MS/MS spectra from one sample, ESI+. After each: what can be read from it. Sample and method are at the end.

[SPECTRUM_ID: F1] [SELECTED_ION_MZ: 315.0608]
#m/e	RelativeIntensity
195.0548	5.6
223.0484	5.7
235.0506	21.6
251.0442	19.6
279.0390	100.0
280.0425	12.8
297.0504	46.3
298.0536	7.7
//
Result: C15H11N2O6+; most likely C15H10N2O6 as [M+H]+. No structure assigned. A better scan would help confirm this. (p = 0.83). Eluted at 84 s.
Peak formulas, by exact mass: 223.0484 C13H7N2O2+ (loss of C2H4O4)

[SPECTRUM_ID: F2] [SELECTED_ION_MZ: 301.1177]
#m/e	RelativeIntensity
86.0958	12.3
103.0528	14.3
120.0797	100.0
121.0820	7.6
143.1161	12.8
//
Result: Tentative composition C16H17N2O4+. (p = 0.51). Eluted at 179 s.
Possible structures for C16H16N2O4 [M+H]+ (probability): NC(Cc1ccccc1)C(=O)Nc1ccc(O)c(C(=O)O)c1 (in silico), p=0.14; not listed, p=0.86
Peak formulas, by exact mass: 120.0797 C8H10N+ (loss of C8H7NO4); 103.0528 C8H7+ (loss of C8H10N2O4)

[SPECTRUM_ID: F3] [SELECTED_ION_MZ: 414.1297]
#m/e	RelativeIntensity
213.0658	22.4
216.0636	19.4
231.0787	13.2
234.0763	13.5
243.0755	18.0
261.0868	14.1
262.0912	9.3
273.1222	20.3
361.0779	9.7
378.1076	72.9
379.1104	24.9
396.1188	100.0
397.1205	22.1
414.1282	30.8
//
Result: Formula candidates: C18H25NO8P+, score 0.47. Eluted at 182 s.

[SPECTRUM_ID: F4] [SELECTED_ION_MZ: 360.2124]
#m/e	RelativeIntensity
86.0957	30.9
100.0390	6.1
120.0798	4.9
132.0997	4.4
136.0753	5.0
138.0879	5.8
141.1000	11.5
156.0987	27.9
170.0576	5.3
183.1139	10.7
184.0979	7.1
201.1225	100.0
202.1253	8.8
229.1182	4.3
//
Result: Tentatively Asp-Leu-Ile, CCC(C)C(NC(=O)C(CC(C)C)NC(=O)C(N)CC(=O)O)C(=O)O or a related isomer (C16H29N3O6, [M+H]+). Likely class: Polypeptides. (p = 0.52). Eluted at 188 s.
Possible structures for C16H29N3O6 [M+H]+ (probability): Asp-Ile-Ile, CCC(C)C(NC(=O)C(NC(=O)C(N)CC(=O)O)C(C)CC)C(=O)O, p=0.11; Asp-Leu-Ile, CCC(C)C(NC(=O)C(CC(C)C)NC(=O)C(N)CC(=O)O)C(=O)O, p=0.08; Asp-Leu-Leu, CC(C)CC(NC(=O)C(CC(C)C)NC(=O)C(N)CC(=O)O)C(=O)O, p=0.07; Asp-Ile-Leu, CCC(C)C(NC(=O)C(N)CC(=O)O)C(=O)NC(CC(C)C)C(=O)O, p=0.07; not listed, p=0.67
Peak formulas, by exact mass: 201.1225 C9H17N2O3+ (loss of C7H13NO3); 136.0753 C8H10NO+; 120.0798 C8H10N+; 100.0390 C4H6NO2+; 86.0957 C5H12N+

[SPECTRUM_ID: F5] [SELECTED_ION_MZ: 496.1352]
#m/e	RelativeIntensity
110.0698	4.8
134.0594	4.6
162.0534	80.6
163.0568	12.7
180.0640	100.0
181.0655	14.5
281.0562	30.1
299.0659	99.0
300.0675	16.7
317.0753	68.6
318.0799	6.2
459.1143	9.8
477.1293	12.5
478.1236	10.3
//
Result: Formula candidates: C25H26N3O4S2+, score 0.17. Eluted at 194 s.

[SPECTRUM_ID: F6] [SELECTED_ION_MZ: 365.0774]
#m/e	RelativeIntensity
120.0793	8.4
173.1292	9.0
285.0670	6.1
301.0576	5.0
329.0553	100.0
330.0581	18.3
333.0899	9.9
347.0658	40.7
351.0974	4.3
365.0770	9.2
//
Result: Formula candidates: C17H18FN2O2S2+, score 0.56; C16H14FN2O7+, score 0.44. If right, neutral C17H17FN2O2S2, [M+H]+. If C17H18FN2O2S2+: peaks explained: 347.0658 C17H16FN2OS2+, 329.0553 C17H14FN2S2+, 285.0670 C15H13N2O2S+, 120.0793 C8H10N+. Mass differences fit 2 H2O to 329.0553. Eluted at 197 s.

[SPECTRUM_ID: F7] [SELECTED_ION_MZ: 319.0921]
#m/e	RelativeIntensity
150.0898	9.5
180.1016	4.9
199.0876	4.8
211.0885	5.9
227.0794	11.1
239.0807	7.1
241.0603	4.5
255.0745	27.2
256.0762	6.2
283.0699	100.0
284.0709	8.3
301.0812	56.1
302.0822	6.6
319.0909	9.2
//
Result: Mass differences fit 2 H2O to 283.0699, CH2O2 + H2O to 255.0745. Eluted at 201 s.

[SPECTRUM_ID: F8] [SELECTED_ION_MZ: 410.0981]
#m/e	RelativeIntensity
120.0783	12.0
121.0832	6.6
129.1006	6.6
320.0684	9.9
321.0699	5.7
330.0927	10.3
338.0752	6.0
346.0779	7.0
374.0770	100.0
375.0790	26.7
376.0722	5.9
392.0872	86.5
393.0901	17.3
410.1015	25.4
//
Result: The ion is C20H16N3O7+. A better scan would help confirm this. Eluted at 201 s.

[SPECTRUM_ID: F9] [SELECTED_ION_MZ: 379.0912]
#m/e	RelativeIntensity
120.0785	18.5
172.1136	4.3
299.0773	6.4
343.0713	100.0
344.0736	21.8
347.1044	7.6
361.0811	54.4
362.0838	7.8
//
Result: Formula candidates: C17H16FN2O7+, score 0.29. Eluted at 206 s.

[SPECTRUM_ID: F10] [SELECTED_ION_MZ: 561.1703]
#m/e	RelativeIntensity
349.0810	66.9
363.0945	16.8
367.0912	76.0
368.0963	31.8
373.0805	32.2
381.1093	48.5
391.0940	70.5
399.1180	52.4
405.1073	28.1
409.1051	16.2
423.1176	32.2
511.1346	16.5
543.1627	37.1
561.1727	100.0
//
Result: Formula candidates: C18H35N4O12P2+, score 0.20; C26H28F2N4O6P+, score 0.20. Eluted at 207 s.

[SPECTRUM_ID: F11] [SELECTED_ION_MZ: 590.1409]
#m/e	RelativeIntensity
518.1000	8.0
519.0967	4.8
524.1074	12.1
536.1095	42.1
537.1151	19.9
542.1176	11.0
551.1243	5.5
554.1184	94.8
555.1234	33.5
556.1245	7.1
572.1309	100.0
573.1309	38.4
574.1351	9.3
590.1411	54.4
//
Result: Unassigned. Eluted at 235 s.

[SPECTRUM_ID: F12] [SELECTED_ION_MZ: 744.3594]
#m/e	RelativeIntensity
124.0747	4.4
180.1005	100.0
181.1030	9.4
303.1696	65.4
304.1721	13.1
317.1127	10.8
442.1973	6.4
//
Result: Formula candidates: C34H59NNaO13S+, score 0.37. Eluted at 240 s.

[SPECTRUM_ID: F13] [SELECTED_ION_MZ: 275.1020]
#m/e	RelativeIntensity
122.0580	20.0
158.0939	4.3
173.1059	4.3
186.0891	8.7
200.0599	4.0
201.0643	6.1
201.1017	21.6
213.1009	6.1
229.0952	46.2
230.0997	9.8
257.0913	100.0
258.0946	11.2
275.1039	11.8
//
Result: The ion is C14H15N2O4+. A better scan would help confirm this. Eluted at 249 s.

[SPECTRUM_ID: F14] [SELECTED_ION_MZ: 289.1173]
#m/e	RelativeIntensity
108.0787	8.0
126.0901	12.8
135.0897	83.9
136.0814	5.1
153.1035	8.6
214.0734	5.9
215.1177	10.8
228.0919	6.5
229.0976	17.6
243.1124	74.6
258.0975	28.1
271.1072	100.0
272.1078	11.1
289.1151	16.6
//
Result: Tentative composition C15H17N2O4+. The call may need more than this one scan. Eluted at 258 s.

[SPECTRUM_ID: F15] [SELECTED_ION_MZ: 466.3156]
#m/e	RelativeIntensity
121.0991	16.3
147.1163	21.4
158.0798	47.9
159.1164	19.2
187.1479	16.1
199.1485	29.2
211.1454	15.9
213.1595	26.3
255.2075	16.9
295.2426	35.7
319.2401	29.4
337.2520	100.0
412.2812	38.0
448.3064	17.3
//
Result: Mass differences fit 3 H2O to 412.2812. By mass alone: 147.1163 C11H15+. Eluted at 259 s.

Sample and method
Species: Homo sapiens
MS platform: impact
Treatment: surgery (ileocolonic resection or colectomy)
Clinical group: Crohn's disease
Material: feces
Dataset: SEED Grants - IBD Fecal
Accession: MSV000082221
